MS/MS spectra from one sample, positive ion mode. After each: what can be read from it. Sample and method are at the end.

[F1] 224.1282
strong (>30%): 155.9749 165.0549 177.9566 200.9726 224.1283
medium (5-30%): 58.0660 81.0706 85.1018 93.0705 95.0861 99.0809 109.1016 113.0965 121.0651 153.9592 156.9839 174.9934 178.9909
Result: Best ion formula, uncertain: C12H18NO3+. Eluted at 4.5 min.

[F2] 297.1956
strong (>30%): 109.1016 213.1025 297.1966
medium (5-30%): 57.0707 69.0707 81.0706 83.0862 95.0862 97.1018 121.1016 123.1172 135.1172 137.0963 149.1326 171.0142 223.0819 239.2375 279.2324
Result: Best ion formula, uncertain: C19H25N2O+. This spectrum alone may not be enough to confirm it. (p = 0.65). Eluted at 4.4 min.
Fragment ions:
  57.0707 = C4H9+
  69.0707 = C5H9+
  81.0706 = C6H9+
  83.0862 = C6H11+
  95.0862 = C7H11+
  97.1018 = C7H13+
  109.1016 = C8H13+
  121.1016 = C9H13+
  123.1172 = C9H15+
  135.1172 = C10H15+
  137.0963 = C9H13O+
  149.1326 = C11H17+
  213.1025 = C13H13N2O+
  297.1966 = C19H25N2O+ (precursor)

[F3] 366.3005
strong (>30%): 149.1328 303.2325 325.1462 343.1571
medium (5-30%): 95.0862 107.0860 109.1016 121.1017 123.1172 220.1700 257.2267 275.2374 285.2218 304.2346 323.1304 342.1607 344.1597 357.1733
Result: Ion C22H40NO3+, likely [M+NH4]+ of C22H36O3; structure open. (p = 0.96). Eluted at 4.4 min.
Fragment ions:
  95.0862 = C7H11+
  107.0860 = C8H11+
  109.1016 = C8H13+
  121.1017 = C9H13+
  123.1172 = C9H15+
  149.1328 = C11H17+
  220.1700 = C14H22NO+
  257.2267 = C19H29+
  275.2374 = C19H31O+
  285.2218 = C20H29O+
  303.2325 = C20H31O2+

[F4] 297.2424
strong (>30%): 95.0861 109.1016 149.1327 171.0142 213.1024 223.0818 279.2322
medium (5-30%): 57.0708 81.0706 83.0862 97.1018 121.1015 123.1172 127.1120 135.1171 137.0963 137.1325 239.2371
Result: Ion C18H33O3+, likely [M+H]+ of C18H32O3; structure open. (p = 0.81). Eluted at 4.4 min.
Fragment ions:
  57.0708 = C4H9+
  81.0706 = C6H9+
  83.0862 = C6H11+
  95.0861 = C7H11+
  97.1018 = C7H13+
  109.1016 = C8H13+
  121.1015 = C9H13+
  123.1172 = C9H15+
  127.1120 = C8H15O+
  135.1171 = C10H15+
  137.0963 = C9H13O+
  137.1325 = C10H17+
  149.1327 = C11H17+
  239.2371 = C16H31O+
  279.2322 = C18H31O2+

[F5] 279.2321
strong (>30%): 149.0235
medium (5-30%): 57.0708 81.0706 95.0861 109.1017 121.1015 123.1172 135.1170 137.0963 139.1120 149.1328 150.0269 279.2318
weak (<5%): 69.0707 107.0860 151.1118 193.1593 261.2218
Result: Ion formula C18H31O2+; adduct and structure open. Some main peaks are unassigned, so the spectrum may be mixed. Eluted at 4.4 min.

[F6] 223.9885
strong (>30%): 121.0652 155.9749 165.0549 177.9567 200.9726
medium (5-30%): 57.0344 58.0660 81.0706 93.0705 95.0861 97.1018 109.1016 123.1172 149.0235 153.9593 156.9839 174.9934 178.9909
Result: By mass alone: 57.0344 C3H5O+. Eluted at 4.4 min.

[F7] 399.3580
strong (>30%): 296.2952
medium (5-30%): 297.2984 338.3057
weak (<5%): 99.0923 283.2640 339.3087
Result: Ion C23H47N2O3+, likely [M+H]+ of C23H46N2O3; structure open. (p = 0.83). Eluted at 4.4 min.
Fragment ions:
  296.2952 = C19H38NO+
  338.3057 = C21H40NO2+
Ranked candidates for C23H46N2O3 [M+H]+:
  0.40 pendecamaine, CCCCCCCCCCCCCCCC(=O)NCCC[N+](C)(C)CC(=O)[O-]
  0.60 not listed

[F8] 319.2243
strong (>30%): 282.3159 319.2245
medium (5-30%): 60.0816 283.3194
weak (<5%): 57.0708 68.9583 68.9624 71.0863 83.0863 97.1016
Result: Ion formula C18H32NaO3+; adduct and structure open. This ion alone may not settle the call. Eluted at 4.4 min.

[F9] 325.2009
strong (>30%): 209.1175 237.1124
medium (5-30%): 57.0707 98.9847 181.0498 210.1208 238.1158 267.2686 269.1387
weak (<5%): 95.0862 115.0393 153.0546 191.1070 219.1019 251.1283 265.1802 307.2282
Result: Ion C18H29O5+, likely [M+H]+ of C18H28O5; structure open. (p = 0.81). Eluted at 4.3 min.
Fragment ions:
  57.0707 = C4H9+
  181.0498 = C9H9O4+
  209.1175 = C12H17O3+
  237.1124 = C13H17O4+
  269.1387 = C14H21O5+

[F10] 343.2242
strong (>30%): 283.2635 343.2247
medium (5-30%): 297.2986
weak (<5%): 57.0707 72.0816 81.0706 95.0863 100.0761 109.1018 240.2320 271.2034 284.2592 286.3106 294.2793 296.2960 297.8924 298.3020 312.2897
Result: Ion formula C20H32NaO3+; adduct and structure open. This ion alone may not settle the call. Eluted at 4.5 min.

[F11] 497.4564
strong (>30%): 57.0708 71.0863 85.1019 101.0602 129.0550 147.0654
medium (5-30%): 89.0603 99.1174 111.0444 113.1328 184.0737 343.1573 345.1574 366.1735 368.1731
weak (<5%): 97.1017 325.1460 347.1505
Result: Ion formula C31H61O4+; adduct and structure open. A better scan would help confirm this. (p = 0.96). Eluted at 4.4 min.
Fragment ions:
  57.0708 = C4H9+
  71.0863 = C5H11+
  85.1019 = C6H13+
  97.1017 = C7H13+
  99.1174 = C7H15+
  101.0602 = C5H9O2+
  111.0444 = C6H7O2+
  113.1328 = C8H17+
  129.0550 = C6H9O3+
  147.0654 = C6H11O4+

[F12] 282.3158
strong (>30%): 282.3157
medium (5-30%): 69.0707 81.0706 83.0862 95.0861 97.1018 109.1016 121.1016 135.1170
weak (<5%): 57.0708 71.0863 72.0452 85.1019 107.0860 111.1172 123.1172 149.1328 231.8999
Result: Best ion formula, uncertain: C19H40N+. (p = 0.69). Eluted at 4.4 min.
Fragment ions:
  57.0708 = C4H9+
  69.0707 = C5H9+
  71.0863 = C5H11+
  81.0706 = C6H9+
  83.0862 = C6H11+
  85.1019 = C6H13+
  95.0861 = C7H11+
  97.1018 = C7H13+
  109.1016 = C8H13+
  111.1172 = C8H15+
  123.1172 = C9H15+
  282.3157 = C19H40N+ (precursor)

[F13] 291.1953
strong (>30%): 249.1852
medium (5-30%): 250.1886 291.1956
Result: [M+H]+ of C18H26O3; best candidate, uncertain: Octinoxate, CCCCC(CC)COC(=O)C=Cc1ccc(OC)cc1. A better scan would help confirm this. (p = 0.59). Eluted at 4.4 min.
Fragment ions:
  249.1852 = C16H25O2+
  291.1956 = C18H27O3+ (precursor)
Ranked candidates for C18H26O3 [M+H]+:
  0.59 Octinoxate, CCCCC(CC)COC(=O)C=Cc1ccc(OC)cc1
  0.41 not listed

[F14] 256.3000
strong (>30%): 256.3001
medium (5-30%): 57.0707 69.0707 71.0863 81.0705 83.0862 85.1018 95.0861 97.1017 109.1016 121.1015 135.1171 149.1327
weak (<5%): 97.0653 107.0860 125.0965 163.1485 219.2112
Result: Best ion formula, uncertain: C17H38N+. Eluted at 4.3 min.

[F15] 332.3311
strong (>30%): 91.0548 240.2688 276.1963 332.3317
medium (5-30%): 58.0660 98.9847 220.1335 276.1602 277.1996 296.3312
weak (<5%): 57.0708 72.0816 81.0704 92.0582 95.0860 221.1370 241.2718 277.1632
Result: Ion formula C23H42N+; adduct and structure open. A better scan would help confirm this. Eluted at 4.4 min.

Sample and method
MS platform: Q Exactive Plus
Run details: run type: pooled QC
Title: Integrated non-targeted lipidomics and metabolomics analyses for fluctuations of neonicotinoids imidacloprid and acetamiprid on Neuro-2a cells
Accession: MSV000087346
